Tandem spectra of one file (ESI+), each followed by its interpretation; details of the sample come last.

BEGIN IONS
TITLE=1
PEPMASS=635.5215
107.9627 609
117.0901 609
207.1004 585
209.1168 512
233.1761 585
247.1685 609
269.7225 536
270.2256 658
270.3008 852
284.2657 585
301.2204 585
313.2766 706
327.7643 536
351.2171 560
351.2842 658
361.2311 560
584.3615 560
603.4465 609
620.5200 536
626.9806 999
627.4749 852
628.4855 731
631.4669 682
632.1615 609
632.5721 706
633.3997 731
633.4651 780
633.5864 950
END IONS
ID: Ion formula probably C39H71O6+. This scan alone may not settle the call. tR 541 s.

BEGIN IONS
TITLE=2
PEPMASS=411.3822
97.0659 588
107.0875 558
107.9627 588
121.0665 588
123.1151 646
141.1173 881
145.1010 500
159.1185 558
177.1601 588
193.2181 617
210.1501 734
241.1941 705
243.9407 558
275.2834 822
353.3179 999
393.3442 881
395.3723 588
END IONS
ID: Ion formula probably C26H51O3+. Another ion of the same compound would help confirm this. tR 592 s.

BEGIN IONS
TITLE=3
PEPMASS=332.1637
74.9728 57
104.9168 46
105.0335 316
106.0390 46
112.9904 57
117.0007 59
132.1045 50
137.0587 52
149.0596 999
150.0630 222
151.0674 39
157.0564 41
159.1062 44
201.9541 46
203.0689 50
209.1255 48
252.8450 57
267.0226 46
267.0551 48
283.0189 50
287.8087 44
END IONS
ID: Ion formula probably C16H27ClNO4+. The call may need more than this one scan. Confidence 0.51. tR 59 s.
Candidates for C16H23ClO4 [M+NH4]+, with the chance of each: 0.10 O=C(OCCOCCOCCCCCCl)c1ccccc1 (in silico); 0.90 none of these
Peaks: 105.0335: C7H5O+; 137.0587: C8H9O2+ (C8H18ClNO2 lost); 149.0596: C9H9O2+ (C7H18ClNO2 lost)

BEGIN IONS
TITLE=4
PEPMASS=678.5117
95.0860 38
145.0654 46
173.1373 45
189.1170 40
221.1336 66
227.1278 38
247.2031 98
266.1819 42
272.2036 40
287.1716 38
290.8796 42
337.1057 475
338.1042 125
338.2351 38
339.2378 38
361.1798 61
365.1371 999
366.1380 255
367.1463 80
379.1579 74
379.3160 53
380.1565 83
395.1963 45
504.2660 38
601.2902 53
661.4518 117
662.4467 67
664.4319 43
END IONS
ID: Ion formula probably C36H73NO8P+. This scan alone may not settle the call. tR 385 s.

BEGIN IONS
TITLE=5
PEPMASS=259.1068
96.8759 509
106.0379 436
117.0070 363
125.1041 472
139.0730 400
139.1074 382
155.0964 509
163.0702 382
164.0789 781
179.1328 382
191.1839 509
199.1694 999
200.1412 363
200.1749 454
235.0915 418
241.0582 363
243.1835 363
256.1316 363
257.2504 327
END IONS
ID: Ion formula probably C12H16N2NaO3+. Another ion of the same compound would help confirm this. Some main peaks are unassigned, so the spectrum may be mixed. tR 248 s.

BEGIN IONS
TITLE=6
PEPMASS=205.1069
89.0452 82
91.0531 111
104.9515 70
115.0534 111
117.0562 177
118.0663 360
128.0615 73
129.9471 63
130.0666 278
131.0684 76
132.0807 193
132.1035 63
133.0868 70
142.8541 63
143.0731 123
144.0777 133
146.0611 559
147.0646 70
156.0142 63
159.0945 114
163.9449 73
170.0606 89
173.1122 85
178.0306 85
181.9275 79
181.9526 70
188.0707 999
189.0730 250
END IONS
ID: Reads as calcium adduct ion (CaC6H19N3O2+). This scan alone may not settle the call. Confidence 0.50. tR 47 s.

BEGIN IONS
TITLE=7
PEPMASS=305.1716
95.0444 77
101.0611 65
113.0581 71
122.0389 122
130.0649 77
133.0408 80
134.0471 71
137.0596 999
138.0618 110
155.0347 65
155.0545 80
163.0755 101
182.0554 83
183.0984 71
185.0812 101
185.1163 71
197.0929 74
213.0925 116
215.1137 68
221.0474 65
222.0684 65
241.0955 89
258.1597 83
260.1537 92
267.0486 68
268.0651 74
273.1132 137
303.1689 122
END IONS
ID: C18H25O4+; most likely C18H24O4 as [M+H]+. No structure assigned. This scan alone may not settle the call. Confidence 0.74. tR 127 s.
Peaks: 113.0581: C6H9O2+ (C12H16O2 lost); 137.0596: C8H9O2+ (C10H16O2 lost); 155.0347: C7H7O4+ (C11H18 lost); 163.0755: C10H11O2+ (C8H14O2 lost); 183.0984: C10H15O3+ (C8H10O lost); 185.0812: C9H13O4+ (C9H12 lost); 185.1163: C10H17O3+ (C8H8O lost)

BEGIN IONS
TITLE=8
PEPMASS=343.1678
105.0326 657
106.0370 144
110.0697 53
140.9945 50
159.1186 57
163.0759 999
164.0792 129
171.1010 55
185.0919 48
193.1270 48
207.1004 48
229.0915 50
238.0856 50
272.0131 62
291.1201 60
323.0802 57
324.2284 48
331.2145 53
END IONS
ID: Ion formula probably C19H23N2O4+. This scan alone may not settle the call. Confidence 0.62. tR 93 s.
Peaks: 105.0326: C7H5O+; 163.0759: C10H11O2+ (C9H12N2O2 lost); 171.1010: C9H15O3+ (C10H8N2O lost); 185.0919: C8H13N2O3+ (C11H10O lost); 207.1004: C12H15O3+ (C7H8N2O lost); 238.0856: C15H12NO2+ (C4H11NO2 lost)

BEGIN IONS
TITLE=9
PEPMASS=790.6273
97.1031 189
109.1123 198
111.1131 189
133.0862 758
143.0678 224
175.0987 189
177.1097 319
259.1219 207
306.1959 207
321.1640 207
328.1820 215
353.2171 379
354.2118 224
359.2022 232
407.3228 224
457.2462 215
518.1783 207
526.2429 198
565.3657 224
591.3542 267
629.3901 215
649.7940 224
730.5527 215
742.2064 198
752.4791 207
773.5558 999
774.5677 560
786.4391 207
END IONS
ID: Ion formula probably C44H89NO8P+. This scan alone may not settle the call. tR 393 s.

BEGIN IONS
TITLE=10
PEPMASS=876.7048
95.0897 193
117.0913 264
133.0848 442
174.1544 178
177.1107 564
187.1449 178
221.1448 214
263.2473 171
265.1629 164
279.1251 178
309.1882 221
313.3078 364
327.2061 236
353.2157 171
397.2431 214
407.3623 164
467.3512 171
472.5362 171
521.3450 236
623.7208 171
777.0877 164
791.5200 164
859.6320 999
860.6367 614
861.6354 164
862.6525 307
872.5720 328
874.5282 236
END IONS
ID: Ion formula probably C56H94NO6+. This scan alone may not settle the call. Confidence 0.73. tR 468 s.
Peaks: 117.0913: C6H13O2+; 187.1449: C14H19+; 265.1629: C12H25O6+; 313.3078: C20H41O2+; 327.2061: C25H27+; 407.3623: C30H47+; 467.3512: C31H47O3+

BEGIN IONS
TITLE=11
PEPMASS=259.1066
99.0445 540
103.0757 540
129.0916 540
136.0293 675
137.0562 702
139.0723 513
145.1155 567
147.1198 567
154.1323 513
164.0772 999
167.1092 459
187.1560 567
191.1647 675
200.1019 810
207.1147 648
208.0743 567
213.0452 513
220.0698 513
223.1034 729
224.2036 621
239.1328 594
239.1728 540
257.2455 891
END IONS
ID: Ion formula probably C12H16N2NaO3+. Another ion of the same compound would help confirm this. tR 252 s.

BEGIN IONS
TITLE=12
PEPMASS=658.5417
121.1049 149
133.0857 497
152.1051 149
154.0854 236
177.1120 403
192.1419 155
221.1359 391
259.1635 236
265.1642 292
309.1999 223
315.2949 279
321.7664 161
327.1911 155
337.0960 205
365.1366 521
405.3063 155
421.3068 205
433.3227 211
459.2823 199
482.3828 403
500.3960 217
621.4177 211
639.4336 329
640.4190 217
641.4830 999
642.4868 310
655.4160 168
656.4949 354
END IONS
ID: Ion formula probably C41H72NO5+. tR 393 s.

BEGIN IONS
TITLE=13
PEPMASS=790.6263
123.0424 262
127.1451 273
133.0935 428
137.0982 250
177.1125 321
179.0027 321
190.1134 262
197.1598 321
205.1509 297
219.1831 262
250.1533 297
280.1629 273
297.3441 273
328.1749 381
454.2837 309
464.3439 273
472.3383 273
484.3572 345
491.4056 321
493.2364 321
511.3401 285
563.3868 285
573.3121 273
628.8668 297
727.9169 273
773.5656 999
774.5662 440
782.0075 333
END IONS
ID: Ion formula probably C44H89NO8P+. This scan alone may not settle the call. tR 391 s.

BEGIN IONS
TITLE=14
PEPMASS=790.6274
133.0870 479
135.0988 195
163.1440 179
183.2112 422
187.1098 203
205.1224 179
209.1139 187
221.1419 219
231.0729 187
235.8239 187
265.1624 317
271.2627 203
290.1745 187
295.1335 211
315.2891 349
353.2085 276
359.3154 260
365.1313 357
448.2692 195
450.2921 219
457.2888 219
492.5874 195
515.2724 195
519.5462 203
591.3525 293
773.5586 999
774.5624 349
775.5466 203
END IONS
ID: Ion formula probably C44H89NO8P+. This scan alone may not settle the call. tR 394 s.

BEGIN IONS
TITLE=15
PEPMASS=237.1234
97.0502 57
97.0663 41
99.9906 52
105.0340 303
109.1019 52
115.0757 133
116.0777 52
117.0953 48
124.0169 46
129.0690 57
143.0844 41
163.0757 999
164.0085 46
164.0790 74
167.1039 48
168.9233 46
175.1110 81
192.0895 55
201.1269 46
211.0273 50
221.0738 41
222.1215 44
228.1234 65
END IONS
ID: Ion formula probably C12H17N2O3+. Confidence 0.77. tR 252 s.
Peaks: 105.0340: C7H5O+ (C5H12N2O2 lost); 109.1019: C8H13+ (C4H4N2O3 lost); 115.0757: C6H11O2+ (C6H6N2O lost); 129.0690: C10H9+ (C2H8N2O3 lost); 143.0844: C11H11+ (CH6N2O3 lost); 163.0757: C10H11O2+ (C2H6N2O lost); 167.1039: C10H15O2+ (C2H2N2O lost)

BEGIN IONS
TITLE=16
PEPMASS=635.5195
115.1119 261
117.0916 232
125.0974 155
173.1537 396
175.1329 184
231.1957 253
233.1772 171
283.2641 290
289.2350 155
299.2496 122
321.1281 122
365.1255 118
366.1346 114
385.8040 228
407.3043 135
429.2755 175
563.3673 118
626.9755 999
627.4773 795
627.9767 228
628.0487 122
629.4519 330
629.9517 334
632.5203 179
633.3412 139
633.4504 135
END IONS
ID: Ion formula probably C39H71O6+. This scan alone may not settle the call. tR 543 s.

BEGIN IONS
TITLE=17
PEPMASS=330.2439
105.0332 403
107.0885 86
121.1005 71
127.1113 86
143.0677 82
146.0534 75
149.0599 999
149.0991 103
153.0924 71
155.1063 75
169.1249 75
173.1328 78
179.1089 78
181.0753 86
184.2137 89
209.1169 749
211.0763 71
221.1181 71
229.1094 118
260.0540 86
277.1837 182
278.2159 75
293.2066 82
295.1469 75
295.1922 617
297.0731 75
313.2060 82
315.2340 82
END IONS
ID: Ion formula probably C21H32NO2+. tR 227 s.

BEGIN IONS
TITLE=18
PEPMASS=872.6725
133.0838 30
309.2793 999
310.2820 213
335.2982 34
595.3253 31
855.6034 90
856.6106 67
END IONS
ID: Ion formula probably C49H95NO9P+. Another ion of the same compound would help confirm this. Confidence 0.60. tR 456 s.
Peaks: 309.2793: C20H37O2+

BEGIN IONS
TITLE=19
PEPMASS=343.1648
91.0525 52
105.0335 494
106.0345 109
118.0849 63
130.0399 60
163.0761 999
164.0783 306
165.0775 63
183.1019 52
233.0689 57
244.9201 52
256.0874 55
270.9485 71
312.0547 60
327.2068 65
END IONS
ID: Ion formula probably C19H23N2O4+. This scan alone may not settle the call. Confidence 0.74. tR 90 s.
Peaks: 91.0525: C7H7+; 105.0335: C7H5O+; 118.0849: C5H12NO2+; 163.0761: C10H11O2+ (C9H12N2O2 lost); 183.1019: C10H15O3+ (C9H8N2O lost)

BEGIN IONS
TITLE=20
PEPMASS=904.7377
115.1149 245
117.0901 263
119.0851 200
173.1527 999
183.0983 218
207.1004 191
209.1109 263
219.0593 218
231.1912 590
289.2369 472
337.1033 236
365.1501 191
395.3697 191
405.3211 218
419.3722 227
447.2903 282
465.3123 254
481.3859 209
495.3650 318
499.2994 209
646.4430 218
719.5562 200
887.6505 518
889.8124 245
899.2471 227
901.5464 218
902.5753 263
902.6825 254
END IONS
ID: Ion formula probably C58H98NO6+. tR 472 s.
Peaks: 117.0901: C6H13O2+; 119.0851: C9H11+; 173.1527: C10H21O2+; 207.1004: C12H15O3+; 289.2369: C16H33O4+; 365.1501: C26H21O2+; 395.3697: C29H47+; 405.3211: C22H45O6+; 419.3722: C24H51O5+; 447.2903: C30H39O3+; 465.3123: C34H41O+; 499.2994: C30H43O6+; 719.5562: C47H75O5+ (C11H23NO lost)

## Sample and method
Organism: Homo sapiens
Instrument: maXis
Study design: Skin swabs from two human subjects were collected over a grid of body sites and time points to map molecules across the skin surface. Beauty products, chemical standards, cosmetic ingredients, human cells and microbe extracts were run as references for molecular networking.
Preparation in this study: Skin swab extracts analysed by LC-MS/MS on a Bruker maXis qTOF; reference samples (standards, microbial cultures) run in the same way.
Sample: material: skin swab
Study: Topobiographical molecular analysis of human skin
